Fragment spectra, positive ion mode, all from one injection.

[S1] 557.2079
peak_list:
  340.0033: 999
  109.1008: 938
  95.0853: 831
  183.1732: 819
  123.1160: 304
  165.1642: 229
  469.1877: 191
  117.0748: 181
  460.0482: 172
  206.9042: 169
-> Fragments with one fitting formula: 165.1642 C12H21+, 123.1160 C9H15+, 109.1008 C8H13+, 95.0853 C7H11+. Formula: undetermined. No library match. It comes off at 2000 s.

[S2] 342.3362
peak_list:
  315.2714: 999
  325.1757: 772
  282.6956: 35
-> Tentative composition C21H44NO2+. Some main peaks are unassigned, so the spectrum may be mixed. It comes off at 2002 s.

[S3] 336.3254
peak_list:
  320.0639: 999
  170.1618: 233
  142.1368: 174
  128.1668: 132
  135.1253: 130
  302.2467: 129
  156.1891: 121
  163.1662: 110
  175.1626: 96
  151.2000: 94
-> Composition C22H42NO+; not identified further. A better scan would help confirm this. Some main peaks are unassigned, so the spectrum may be mixed. It comes off at 2003 s.

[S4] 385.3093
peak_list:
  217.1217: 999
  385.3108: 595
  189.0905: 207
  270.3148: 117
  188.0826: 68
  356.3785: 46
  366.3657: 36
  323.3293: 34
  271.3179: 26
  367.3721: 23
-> Tentative formulas, best first: C26H41O2+ (60% of fragment height). Under C26H41O2+: assigned ions: 217.1217 C14H17O2+, 189.0905 C12H13O2+. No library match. It comes off at 2005 s.

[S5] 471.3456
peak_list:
  109.1010: 999  # C8H13+
  165.1634: 747  # C12H21+
  123.1166: 731  # C9H15+
  415.2383: 727
  209.1529: 626  # C13H21O2+
  163.1478: 617  # C12H19+
  95.0853: 486  # C7H11+
  233.1529: 363  # C15H21O2+
  205.1581: 358  # C14H21O+
  121.1010: 355  # C9H13+
-> Tentative composition C30H47O4+. It comes off at 2007 s.

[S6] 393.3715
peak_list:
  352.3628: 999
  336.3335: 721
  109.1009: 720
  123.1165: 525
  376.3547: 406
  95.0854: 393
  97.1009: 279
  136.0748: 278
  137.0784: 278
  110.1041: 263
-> Tentative composition C26H49O2+. It comes off at 2010 s.

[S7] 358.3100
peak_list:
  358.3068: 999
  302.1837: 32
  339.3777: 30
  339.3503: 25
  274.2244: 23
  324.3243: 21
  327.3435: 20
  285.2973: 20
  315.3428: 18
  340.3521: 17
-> Losses from the precursor: H2S to 324.3243. Formula: undetermined. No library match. It comes off at 2015 s.

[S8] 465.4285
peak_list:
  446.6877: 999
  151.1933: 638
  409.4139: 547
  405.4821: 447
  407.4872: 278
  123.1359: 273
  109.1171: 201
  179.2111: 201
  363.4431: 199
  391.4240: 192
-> Composition C30H57O3+; not identified further. A better scan would help confirm this. Some main peaks are unassigned, so the spectrum may be mixed. It comes off at 2016 s.

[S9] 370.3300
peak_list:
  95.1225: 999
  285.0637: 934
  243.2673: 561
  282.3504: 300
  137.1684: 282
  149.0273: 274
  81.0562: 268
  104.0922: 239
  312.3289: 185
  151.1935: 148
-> Tentative composition C22H44NO3+. Some main peaks are unassigned, so the spectrum may be mixed. It comes off at 2021 s.

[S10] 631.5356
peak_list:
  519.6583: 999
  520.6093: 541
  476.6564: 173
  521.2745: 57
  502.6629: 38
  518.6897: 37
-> Reads as inorganic or metal-containing ion. A better scan would help confirm this. It comes off at 2025 s.

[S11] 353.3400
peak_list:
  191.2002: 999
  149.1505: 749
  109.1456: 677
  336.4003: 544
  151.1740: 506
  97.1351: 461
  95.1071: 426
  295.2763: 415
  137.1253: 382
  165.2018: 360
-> Composition C23H45O2+; not identified further. A better scan would help confirm this. Some main peaks are unassigned, so the spectrum may be mixed. It comes off at 2028 s.

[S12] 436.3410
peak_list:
  436.3421: 999  # precursor
  226.2527: 94  # C15H32N+
  418.3658: 90
  95.0854: 75  # C7H11+
  380.2773: 72  # C22H38NO4+
  152.1059: 66  # C9H14NO+
  266.2830: 55  # C18H36N+
  280.2988: 45  # C19H38N+
  210.1485: 43  # C12H20NO2+
  149.0233: 42  # C8H5O3+
-> Tentative composition C26H46NO4+. It comes off at 2030 s.

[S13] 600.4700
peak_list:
  264.2686: 999  # C18H34N+
  140.1429: 341  # C9H18N+
  133.0855: 292
  460.4112: 162
  100.1125: 153  # C6H14N+
  487.4304: 133
  317.1173: 131
  511.5959: 127
  597.1673: 121
  507.1293: 117
-> Tentative composition C34H67NO5P+. A better scan would help confirm this. It comes off at 2038 s.

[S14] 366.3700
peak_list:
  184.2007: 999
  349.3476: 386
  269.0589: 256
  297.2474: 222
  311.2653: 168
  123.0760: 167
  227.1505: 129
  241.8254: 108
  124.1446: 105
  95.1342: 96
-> Composition C24H48NO+; not identified further. A better scan would help confirm this. Some main peaks are unassigned, so the spectrum may be mixed. It comes off at 2042 s.

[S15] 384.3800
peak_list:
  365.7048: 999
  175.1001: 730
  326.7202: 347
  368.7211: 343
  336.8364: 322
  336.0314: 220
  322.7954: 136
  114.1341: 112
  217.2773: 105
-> Tentative composition C24H50NO2+. A better scan would help confirm this. Some main peaks are unassigned, so the spectrum may be mixed. It comes off at 2042 s.

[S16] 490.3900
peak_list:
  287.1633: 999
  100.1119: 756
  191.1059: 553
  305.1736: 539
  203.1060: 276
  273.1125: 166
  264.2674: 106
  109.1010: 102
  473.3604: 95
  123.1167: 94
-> Fragments with one fitting formula: 123.1167 C9H15+, 109.1010 C8H13+, 100.1119 C6H14N+. Tentative formulas, best first: C30H52NO4+ (69% of fragment height). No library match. It comes off at 2048 s.

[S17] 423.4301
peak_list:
  423.4297: 999  # precursor
  99.0915: 936  # C5H11N2+
  140.1430: 692  # C9H18N+
  123.1166: 192  # C9H15+
  155.1538: 138  # C9H19N2+
  98.0963: 81  # C6H12N+
  350.3407: 71  # C23H44NO+
  405.3717: 57
  377.3767: 42  # C26H49O+
  183.1486: 38  # C10H19N2O+
-> [M+H]+ of C27H54N2O; a weak lead is N-(2,2,6,6-tetramethylpiperidin-4-yl)octadecanamide, CCCCCCCCCCCCCCCCCC(=O)NC1CC(C)(C)NC(C)(C)C1 or something close to it. It comes off at 2054 s.
Structure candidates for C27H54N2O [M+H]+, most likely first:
  N-(2,2,6,6-tetramethylpiperidin-4-yl)octadecanamide, CCCCCCCCCCCCCCCCCC(=O)NC1CC(C)(C)NC(C)(C)C1: 65%
  something else: 35%

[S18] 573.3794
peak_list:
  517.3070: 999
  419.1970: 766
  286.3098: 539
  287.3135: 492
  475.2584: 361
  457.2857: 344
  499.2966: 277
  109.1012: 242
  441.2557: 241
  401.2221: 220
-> Fragments with one fitting formula: 109.1012 C8H13+. Formula: undetermined. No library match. It comes off at 2057 s.

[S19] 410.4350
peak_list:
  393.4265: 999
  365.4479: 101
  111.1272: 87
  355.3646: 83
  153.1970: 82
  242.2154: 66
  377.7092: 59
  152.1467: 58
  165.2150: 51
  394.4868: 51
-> Composition C27H56NO+; not identified further. A better scan would help confirm this. Some main peaks are unassigned, so the spectrum may be mixed. It comes off at 2061 s.

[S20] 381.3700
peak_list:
  109.1009: 999  # C8H13+
  137.1319: 865  # C10H17+
  123.1164: 860  # C9H15+
  95.0853: 811  # C7H11+
  97.1010: 776  # C7H13+
  349.3466: 776  # C24H45O+
  113.0594: 629  # C6H9O2+
  363.3227: 626
  111.1166: 489  # C8H15+
  151.1481: 365  # C11H19+
-> Tentative composition C25H49O2+. It comes off at 2061 s.

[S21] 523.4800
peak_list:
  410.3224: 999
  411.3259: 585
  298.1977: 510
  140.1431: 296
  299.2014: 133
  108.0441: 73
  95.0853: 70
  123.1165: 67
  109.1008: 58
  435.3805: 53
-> Fragments with one fitting formula: 140.1431 C9H18N+, 123.1165 C9H15+, 109.1008 C8H13+, 95.0853 C7H11+. Formula: undetermined. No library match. It comes off at 2067 s.

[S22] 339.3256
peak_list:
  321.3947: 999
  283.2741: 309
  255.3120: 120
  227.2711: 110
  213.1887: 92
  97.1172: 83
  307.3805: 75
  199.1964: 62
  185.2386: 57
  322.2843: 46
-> Composition C22H43O2+; not identified further. A better scan would help confirm this. Some main peaks are unassigned, so the spectrum may be mixed. It comes off at 2073 s.

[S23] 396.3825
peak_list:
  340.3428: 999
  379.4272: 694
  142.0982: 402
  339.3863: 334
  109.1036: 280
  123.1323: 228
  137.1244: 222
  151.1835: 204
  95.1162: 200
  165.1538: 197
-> Composition C25H50NO2+; not identified further. A better scan would help confirm this. Some main peaks are unassigned, so the spectrum may be mixed. It comes off at 2074 s.

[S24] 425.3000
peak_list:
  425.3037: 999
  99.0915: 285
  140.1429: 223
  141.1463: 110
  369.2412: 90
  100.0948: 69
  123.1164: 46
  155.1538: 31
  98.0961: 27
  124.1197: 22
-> Fragments with one fitting formula: 155.1538 C9H19N2+, 140.1429 C9H18N+, 123.1164 C9H15+, 99.0915 C5H11N2+, 98.0961 C6H12N+. Formula: undetermined. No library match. It comes off at 2075 s.

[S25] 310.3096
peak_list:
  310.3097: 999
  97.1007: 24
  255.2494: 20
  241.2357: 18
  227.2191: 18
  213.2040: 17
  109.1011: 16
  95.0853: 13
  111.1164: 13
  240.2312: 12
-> C20H40NO+; most likely C20H39NO as [M+H]+. No structure assigned. It comes off at 2076 s.

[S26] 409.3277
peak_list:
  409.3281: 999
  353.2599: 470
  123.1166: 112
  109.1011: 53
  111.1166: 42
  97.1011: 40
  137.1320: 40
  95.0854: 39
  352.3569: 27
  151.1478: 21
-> Fragments with one fitting formula: 137.1320 C10H17+, 123.1166 C9H15+, 111.1166 C8H15+, 109.1011 C8H13+, 97.1011 C7H13+, 95.0854 C7H11+. Formula: undetermined. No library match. It comes off at 2080 s.

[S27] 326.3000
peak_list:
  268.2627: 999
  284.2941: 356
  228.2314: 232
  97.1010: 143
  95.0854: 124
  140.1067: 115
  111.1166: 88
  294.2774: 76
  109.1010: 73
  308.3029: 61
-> Fragments with one fitting formula: 111.1166 C8H15+, 109.1010 C8H13+, 97.1010 C7H13+, 95.0854 C7H11+. Formula: undetermined. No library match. It comes off at 2085 s.

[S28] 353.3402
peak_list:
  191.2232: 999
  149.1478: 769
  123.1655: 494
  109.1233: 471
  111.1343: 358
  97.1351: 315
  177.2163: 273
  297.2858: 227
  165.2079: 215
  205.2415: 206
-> Composition C23H45O2+; not identified further. A better scan would help confirm this. Some main peaks are unassigned, so the spectrum may be mixed. It comes off at 2090 s.

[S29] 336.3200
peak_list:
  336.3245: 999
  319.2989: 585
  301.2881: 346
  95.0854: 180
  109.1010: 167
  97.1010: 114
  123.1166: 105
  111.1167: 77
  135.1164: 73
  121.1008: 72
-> Fragments with one fitting formula: 135.1164 C10H15+, 123.1166 C9H15+, 121.1008 C9H13+, 111.1167 C8H15+, 109.1010 C8H13+, 97.1010 C7H13+, 95.0854 C7H11+. Formula: undetermined. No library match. It comes off at 2094 s.

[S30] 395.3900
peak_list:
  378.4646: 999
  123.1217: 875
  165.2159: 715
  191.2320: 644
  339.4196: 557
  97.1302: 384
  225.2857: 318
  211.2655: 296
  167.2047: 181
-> Composition C26H51O2+; not identified further. A better scan would help confirm this. Some main peaks are unassigned, so the spectrum may be mixed. It comes off at 2098 s.

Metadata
Organism or sample type: Homo sapiens
Instrument: LTQ Orbitrap Velos
Preparation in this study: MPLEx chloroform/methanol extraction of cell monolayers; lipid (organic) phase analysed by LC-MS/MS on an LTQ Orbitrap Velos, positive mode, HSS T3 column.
Time: 24 h
Material: primary human airway epithelial cells
Method: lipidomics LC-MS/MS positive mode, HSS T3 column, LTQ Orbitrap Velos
Treatment: icMERS-CoV infection
Project: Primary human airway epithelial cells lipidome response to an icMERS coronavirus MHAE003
